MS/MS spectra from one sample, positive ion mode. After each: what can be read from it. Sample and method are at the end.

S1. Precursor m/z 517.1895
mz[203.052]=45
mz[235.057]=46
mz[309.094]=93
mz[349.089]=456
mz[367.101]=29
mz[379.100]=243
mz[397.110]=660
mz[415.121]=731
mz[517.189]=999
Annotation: Likely formula C21H34O13 ([M+Na]+, ion C21H34NaO13+). Elutes at 3.7 min.

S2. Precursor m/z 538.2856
mz[73.029]=96 "C3H5O2+"
mz[83.050]=46 "C5H7O+"
mz[85.029]=89 "C4H5O2+"
mz[97.029]=121 "C5H5O2+"
mz[99.044]=49 "C5H7O2+"
mz[109.065]=41 "C7H9O+"
mz[109.101]=80 "C8H13+"
mz[115.039]=94 "C5H7O3+"
mz[121.101]=38
mz[127.040]=78 "C6H7O3+"
mz[133.049]=73 "C5H9O4+"
mz[133.101]=160 "C10H13+"
mz[135.080]=39
mz[145.050]=72 "C6H9O4+"
mz[149.133]=75 "C11H17+"
mz[151.112]=136 "C10H15O+"
mz[153.091]=125 "C9H13O2+"
mz[163.061]=39
mz[163.148]=68 "C12H19+"
mz[165.128]=37
mz[167.143]=111 "C11H19O+"
mz[173.133]=238 "C13H17+"
mz[175.148]=69
mz[191.143]=328 "C13H19O+"
mz[209.153]=999
mz[227.165]=189 "C13H23O3+"
mz[335.377]=75
mz[335.414]=71
Annotation: Likely formula C24H40O12 ([M+NH4]+, ion C24H44NO12+). (p = 0.98). Elutes at 3.4 min.

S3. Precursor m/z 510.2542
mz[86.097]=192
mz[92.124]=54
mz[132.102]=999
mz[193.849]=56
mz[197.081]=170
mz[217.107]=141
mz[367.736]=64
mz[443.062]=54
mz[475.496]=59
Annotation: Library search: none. Tentative formulas, best first: C22H40NO12+, score 0.73. If C22H40NO12+: main product ions: 217.107 C10H17O5+, 197.081 C10H13O4+. Elutes at 2.3 min.

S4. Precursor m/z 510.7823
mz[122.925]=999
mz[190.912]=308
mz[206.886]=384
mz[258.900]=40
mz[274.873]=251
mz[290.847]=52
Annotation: Likely inorganic or metal-containing ion. (p = 0.80). Elutes at 1.8 min.

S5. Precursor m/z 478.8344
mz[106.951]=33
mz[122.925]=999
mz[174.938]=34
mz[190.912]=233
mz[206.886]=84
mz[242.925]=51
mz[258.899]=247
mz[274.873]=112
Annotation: Likely inorganic or metal-containing ion. (p = 0.80). Elutes at 1.8 min.

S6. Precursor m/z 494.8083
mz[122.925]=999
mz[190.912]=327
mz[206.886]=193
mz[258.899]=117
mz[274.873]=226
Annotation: Likely inorganic or metal-containing ion. (p = 0.80). Elutes at 1.8 min.

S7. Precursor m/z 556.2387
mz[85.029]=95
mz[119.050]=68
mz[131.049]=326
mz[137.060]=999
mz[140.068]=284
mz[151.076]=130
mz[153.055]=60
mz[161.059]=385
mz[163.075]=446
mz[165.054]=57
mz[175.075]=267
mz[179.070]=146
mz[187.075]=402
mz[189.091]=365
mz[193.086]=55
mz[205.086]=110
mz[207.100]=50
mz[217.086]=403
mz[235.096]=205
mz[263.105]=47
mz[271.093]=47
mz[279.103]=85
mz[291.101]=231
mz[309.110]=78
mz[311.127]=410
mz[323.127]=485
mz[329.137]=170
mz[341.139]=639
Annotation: Composition C26H38NO12+; not identified further. This scan alone may not settle the call. Elutes at 3.6 min.

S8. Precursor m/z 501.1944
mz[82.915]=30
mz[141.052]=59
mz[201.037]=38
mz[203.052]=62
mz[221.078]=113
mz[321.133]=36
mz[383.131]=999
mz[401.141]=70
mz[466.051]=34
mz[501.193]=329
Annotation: Composition C21H34NaO12+; not identified further. Elutes at 3.2 min.

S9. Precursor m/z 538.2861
mz[73.029]=130 "C3H5O2+"
mz[74.934]=41
mz[82.921]=46
mz[85.029]=96 "C4H5O2+"
mz[97.029]=81 "C5H5O2+"
mz[107.086]=52 "C8H11+"
mz[109.065]=81 "C7H9O+"
mz[109.101]=138 "C8H13+"
mz[115.039]=69 "C5H7O3+"
mz[121.102]=90 "C9H13+"
mz[125.097]=51 "C8H13O+"
mz[127.038]=65
mz[133.050]=101 "C5H9O4+"
mz[133.101]=120 "C10H13+"
mz[139.112]=54 "C9H15O+"
mz[145.050]=97 "C6H9O4+"
mz[149.132]=139 "C11H17+"
mz[151.112]=79 "C10H15O+"
mz[153.091]=98 "C9H13O2+"
mz[160.120]=45
mz[163.148]=62 "C12H19+"
mz[167.143]=118 "C11H19O+"
mz[173.132]=197 "C13H17+"
mz[175.148]=50 "C13H19+"
mz[191.143]=290 "C13H19O+"
mz[209.153]=999
mz[227.164]=146
mz[412.056]=50
Annotation: Likely formula C24H40O12 ([M+NH4]+, ion C24H44NO12+). (p = 0.97). Elutes at 3.3 min.

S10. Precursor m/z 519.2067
mz[99.044]=71 "C5H7O2+"
mz[131.049]=195 "C9H7O+"
mz[137.060]=32
mz[151.076]=66 "C9H11O2+"
mz[163.076]=101 "C10H11O2+"
mz[207.138]=34
mz[299.061]=63 "C7H16NaO11+"
mz[317.084]=41
mz[333.080]=59 "C11H18NaO10+"
mz[335.094]=31
mz[471.184]=999 "C20H32NaO11+ (CH4O2 lost)"
mz[501.190]=32
mz[519.204]=449 "precursor"
Annotation: Likely formula C21H36O13 ([M+Na]+, ion C21H36NaO13+). This scan alone may not settle the call. (p = 0.73). Elutes at 3.7 min.

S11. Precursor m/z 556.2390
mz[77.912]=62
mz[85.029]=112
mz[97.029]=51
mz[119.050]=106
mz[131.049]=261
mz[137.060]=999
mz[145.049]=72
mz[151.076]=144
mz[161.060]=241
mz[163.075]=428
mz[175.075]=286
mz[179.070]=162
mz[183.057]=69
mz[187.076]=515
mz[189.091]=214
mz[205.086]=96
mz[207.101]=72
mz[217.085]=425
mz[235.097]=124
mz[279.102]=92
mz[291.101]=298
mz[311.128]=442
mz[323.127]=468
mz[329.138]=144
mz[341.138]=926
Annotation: COc1cc(C(O)C2COC(c3ccc(OC4OC(CO)C(O)C(O)C4O)c(OC)c3)C2CO)ccc1O or a close isomer (C26H34O12, [M+NH4]+). Elutes at 3.7 min.

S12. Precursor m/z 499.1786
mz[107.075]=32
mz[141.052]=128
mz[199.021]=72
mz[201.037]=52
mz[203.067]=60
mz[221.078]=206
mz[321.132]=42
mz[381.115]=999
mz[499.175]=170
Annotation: Likely formula C21H32O12 ([M+Na]+, ion C21H32NaO12+). Elutes at 3.4 min.

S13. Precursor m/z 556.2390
mz[85.029]=118 "C4H5O2+"
mz[131.049]=360 "C9H7O+"
mz[137.060]=999 "C8H9O2+"
mz[145.049]=65 "C6H9O4+"
mz[151.075]=124 "C9H11O2+"
mz[153.055]=80 "C8H9O3+"
mz[157.065]=56 "C11H9O+"
mz[161.060]=409 "C10H9O2+"
mz[163.075]=515 "C10H11O2+"
mz[175.076]=359 "C11H11O2+"
mz[179.070]=223
mz[187.075]=438 "C12H11O2+"
mz[189.091]=406 "C12H13O2+"
mz[205.086]=128 "C12H13O3+"
mz[207.101]=48
mz[217.086]=373 "C13H13O3+"
mz[235.096]=238
mz[263.106]=73
mz[279.102]=91 "C18H15O3+"
mz[291.102]=239 "C19H15O3+"
mz[309.113]=65
mz[311.127]=450
mz[323.127]=608
mz[329.138]=186 "C19H21O5+"
mz[341.138]=756
mz[350.682]=49
mz[359.150]=64 "C20H23O6+"
mz[500.441]=46
Annotation: Tentatively COc1cc(C2OCC(C(O)c3ccc(OC4OC(CO)C(O)C(O)C4O)c(OC)c3)C2CO)ccc1O or a related isomer (C26H34O12, [M+NH4]+). Class: Lignan glycosides. (p = 0.51). Elutes at 3.6 min.

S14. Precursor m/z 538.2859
mz[73.029]=100 "C3H5O2+"
mz[85.029]=82 "C4H5O2+"
mz[95.049]=53 "C6H7O+"
mz[97.029]=106 "C5H5O2+"
mz[98.976]=45
mz[109.065]=47 "C7H9O+"
mz[109.101]=127 "C8H13+"
mz[115.039]=74 "C5H7O3+"
mz[121.101]=86 "C9H13+"
mz[127.039]=58 "C6H7O3+"
mz[133.050]=98 "C5H9O4+"
mz[133.101]=138 "C10H13+"
mz[145.050]=102 "C6H9O4+"
mz[149.132]=63 "C11H17+"
mz[151.112]=126 "C10H15O+"
mz[153.091]=61 "C9H13O2+"
mz[163.148]=57 "C12H19+"
mz[167.143]=122 "C11H19O+"
mz[173.132]=181 "C13H17+"
mz[191.143]=308 "C13H19O+"
mz[209.153]=999
mz[227.164]=169 "C13H23O3+"
mz[335.012]=36
mz[341.197]=51 "C18H29O6+"
Annotation: Likely formula C24H40O12 ([M+NH4]+, ion C24H44NO12+). (p = 0.97). Elutes at 3.3 min.

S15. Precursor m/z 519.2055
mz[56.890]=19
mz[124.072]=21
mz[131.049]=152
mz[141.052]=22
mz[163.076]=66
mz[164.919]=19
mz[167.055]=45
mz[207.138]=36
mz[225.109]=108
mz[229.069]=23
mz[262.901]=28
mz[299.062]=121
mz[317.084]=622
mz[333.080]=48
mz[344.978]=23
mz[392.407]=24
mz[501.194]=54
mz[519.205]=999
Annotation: Likely formula C21H36O13 ([M+Na]+, ion C21H36NaO13+). Elutes at 3.6 min.

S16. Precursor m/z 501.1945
mz[141.052]=63 "C5H10NaO3+"
mz[203.052]=42
mz[221.078]=110 "C10H14NaO4+"
mz[321.131]=48 "C15H22NaO6+"
mz[383.131]=999 "C16H24NaO9+"
mz[401.140]=57
mz[501.194]=272 "precursor"
Annotation: Tentatively Kanokoside B, CC(C)CC(=O)OC1OC=C(COC2OC(CO)C(O)C(O)C2O)C2CC(O)C(O)(CO)C12 or a related isomer (C21H34O12, [M+Na]+). Class: Prenol lipids. (p = 0.66). Elutes at 3.2 min.

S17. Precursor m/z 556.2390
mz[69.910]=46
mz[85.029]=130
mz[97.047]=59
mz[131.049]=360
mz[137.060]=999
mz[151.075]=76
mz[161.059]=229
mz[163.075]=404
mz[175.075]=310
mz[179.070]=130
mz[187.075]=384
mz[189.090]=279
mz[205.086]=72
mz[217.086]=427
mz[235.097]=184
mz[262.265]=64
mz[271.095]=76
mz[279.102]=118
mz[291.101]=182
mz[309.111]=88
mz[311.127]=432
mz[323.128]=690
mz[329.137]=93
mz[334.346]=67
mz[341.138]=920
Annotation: Composition C26H38NO12+; not identified further. This scan alone may not settle the call. Elutes at 3.7 min.

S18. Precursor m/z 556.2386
mz[85.029]=120 "C4H5O2+"
mz[119.049]=64 "C8H7O+"
mz[127.039]=74 "C6H7O3+"
mz[131.049]=428 "C9H7O+"
mz[137.060]=999 "C8H9O2+"
mz[140.068]=134
mz[145.050]=77 "C6H9O4+"
mz[149.060]=66 "C9H9O2+"
mz[151.075]=150 "C9H11O2+"
mz[153.054]=56
mz[161.059]=457 "C10H9O2+"
mz[163.075]=470 "C10H11O2+"
mz[175.075]=287
mz[179.070]=173
mz[187.075]=402 "C12H11O2+"
mz[189.091]=438 "C12H13O2+"
mz[205.086]=179 "C12H13O3+"
mz[207.101]=73
mz[217.085]=309
mz[235.096]=298
mz[271.096]=55 "C16H15O4+"
mz[279.101]=122
mz[291.100]=229
mz[309.110]=64
mz[311.127]=393
mz[323.127]=505
mz[329.139]=175 "C19H21O5+"
mz[341.138]=837
Annotation: Tentatively COc1cc(C(OC2OC(CO)C(O)C(O)C2O)C(CO)Oc2ccc(C=CCO)cc2OC)ccc1O or a related isomer (C26H34O12, [M+NH4]+). Class: Lignan glycosides. This scan alone may not settle the call. (p = 0.51). Elutes at 3.6 min.

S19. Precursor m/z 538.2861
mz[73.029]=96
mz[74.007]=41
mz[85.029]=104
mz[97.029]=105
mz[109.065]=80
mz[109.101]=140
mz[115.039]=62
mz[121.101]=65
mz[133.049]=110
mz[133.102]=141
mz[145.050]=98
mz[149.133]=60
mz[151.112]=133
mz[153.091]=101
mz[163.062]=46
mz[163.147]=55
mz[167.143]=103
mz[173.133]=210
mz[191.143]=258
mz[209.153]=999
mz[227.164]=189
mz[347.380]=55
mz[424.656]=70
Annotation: Likely formula C24H40O12 ([M+NH4]+, ion C24H44NO12+). Elutes at 3.3 min.

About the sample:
Sample origin: Valeriana officinalis
Acquired on: Orbitrap Fusion
Setting: botanical garden, adult live plants
Material: leaf
Title: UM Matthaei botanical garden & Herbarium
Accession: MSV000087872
